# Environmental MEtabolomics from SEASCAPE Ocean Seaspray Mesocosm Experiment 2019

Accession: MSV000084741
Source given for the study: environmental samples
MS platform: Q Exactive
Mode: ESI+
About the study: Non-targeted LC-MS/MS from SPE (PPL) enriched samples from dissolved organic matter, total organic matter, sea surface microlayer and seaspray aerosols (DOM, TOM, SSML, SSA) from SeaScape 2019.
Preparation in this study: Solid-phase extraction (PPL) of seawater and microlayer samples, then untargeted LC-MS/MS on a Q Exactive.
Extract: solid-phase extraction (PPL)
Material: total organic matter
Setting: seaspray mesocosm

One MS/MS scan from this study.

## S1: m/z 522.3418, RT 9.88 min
54.081 [4] / 55.916 [4] / 56.970 [6] / 110.096 [100] <C7H12N+> / 136.111 [4] / 136.891 [4] / 202.124 [4] / 202.991 [4] / 222.053 [4] / 264.124 [4] / 269.027 [4] / 331.881 [4] / 357.063 [4] / 395.806 [4] / 408.390 [4] / 416.313 [21] / 424.763 [4] / 434.327 [25] <C26H44NO4+> / 450.282 [5] / 486.333 [13] / 504.333 [51] <C29H46NO6+> / 522.345 [51] <C29H48NO7+ precursor>
Call: C29H48NO7+; most likely C29H47NO7 as [M+H]+. No structure assigned. A better scan would help confirm this.
